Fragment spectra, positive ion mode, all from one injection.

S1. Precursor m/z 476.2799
57.0343=46 <C3H5O+>
62.0604=361 <C2H8NO+>
67.0550=141 <C5H7+>
69.0705=86 <C5H9+>
79.0549=113 <C6H7+>
81.0700=285 <C6H9+>
86.0973=96 <C5H12N+>
91.0550=41 <C7H7+>
93.0709=174 <C7H9+>
95.0865=195 <C7H11+>
104.1075=82 <C5H14NO+>
105.0711=90
107.0869=123
109.1024=90
119.0856=474 <C9H11+>
120.0897=45
121.1027=150
133.1022=50 <C10H13+>
135.0820=116
211.9438=134
304.2658=92
335.2208=58 <C20H31O4+>
335.2571=1000 <C21H35O3+>
336.2607=287
437.2039=95
447.3510=71
Likely the lipid LPE 18:3 (C23H42NO7P, [M+H]+). Observed at 194 s.

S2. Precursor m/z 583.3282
57.0703=175 <C4H9+>
67.0551=50 <C5H7+>
69.0706=46 <C5H9+>
71.0858=155 <C5H11+>
81.0701=102 <C6H9+>
83.0864=67 <C6H11+>
85.1014=81 <C6H13+>
95.0856=146 <C7H11+>
97.1012=97 <C7H13+>
98.9841=253 <H4O4P+>
104.1082=54
109.0297=48
109.1011=93 <C8H13+>
155.0104=1000 <C3H8O5P+>
267.2739=56
317.0691=51
341.3048=584 <C21H41O3+>
342.3082=171
Likely the lipid LPI 18:0 (C27H53O12P, [M+H-H2O]+). Observed at 262 s.

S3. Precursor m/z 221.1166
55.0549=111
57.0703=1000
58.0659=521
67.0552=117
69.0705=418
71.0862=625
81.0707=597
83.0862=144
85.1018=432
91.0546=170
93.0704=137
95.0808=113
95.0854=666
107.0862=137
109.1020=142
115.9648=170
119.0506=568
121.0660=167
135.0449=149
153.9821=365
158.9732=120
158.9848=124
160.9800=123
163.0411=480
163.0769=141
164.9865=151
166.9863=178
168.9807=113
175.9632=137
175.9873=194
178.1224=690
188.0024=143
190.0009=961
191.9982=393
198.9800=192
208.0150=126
Ion formula C13H17O3+; adduct and structure open. Observed at 264 s.

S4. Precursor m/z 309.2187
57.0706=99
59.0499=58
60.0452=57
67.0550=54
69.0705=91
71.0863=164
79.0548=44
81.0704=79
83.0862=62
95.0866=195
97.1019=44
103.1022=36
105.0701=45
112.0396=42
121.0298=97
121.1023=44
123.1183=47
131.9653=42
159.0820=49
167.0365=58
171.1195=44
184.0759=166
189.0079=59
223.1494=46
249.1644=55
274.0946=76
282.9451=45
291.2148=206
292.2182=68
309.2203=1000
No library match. No confident formula. Small ions: 121.1023 C9H13+, 112.0396 C5H6NO2+, 105.0701 C8H9+, 97.1019 C7H13+, 95.0866 C7H11+, 83.0862 C6H11+, 81.0704 C6H9+, 79.0548 C6H7+, 71.0863 C5H11+, 69.0705 C5H9+, 67.0550 C5H7+, 60.0452 C2H6NO+, 59.0499 C3H7O+, 57.0706 C4H9+. Observed at 284 s.

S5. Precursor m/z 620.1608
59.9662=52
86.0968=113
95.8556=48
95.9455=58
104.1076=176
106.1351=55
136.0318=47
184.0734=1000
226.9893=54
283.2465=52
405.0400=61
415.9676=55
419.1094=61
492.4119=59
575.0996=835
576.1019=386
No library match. No confident formula. Small ions: 104.1076 C5H14NO+, 86.0968 C5H12N+. Observed at 280 s.

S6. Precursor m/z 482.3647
86.0964=104 <C5H12N+>
104.1068=1000 <C5H14NO+>
105.1101=60
124.9998=60 <C2H6O4P+>
184.0733=133 <C5H15NO4P+>
482.3605=103 <precursor>
Likely the lipid LPC O-16:0 (C24H52NO6P, [M+H]+). Observed at 226 s.

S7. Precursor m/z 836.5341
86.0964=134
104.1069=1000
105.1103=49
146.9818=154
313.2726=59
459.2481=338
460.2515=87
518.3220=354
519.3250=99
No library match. No confident formula. Small ions: 104.1069 C5H14NO+, 86.0964 C5H12N+. Observed at 224 s.

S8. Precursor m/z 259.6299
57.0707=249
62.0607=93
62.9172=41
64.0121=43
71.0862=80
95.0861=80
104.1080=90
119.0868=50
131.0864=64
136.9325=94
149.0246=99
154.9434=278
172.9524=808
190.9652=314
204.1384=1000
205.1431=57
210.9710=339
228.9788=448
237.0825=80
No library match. No confident formula. Small ions: 57.0707 C4H9+. Observed at 225 s.

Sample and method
Species: Mus musculus
Mass spectrometer: Q-Exactive
Preparation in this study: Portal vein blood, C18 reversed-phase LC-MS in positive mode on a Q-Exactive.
Sample metadata: latitude and longitude as deposited: 32.84 N, 117.26 W; method: C18 reversed-phase, positive mode, Q-Exactive; time: 4 weeks; medium: high-fat diet; material: portal vein blood; treatment: air (control); genotype: LDLR knockout
Title: Mouse Blood Metabolites
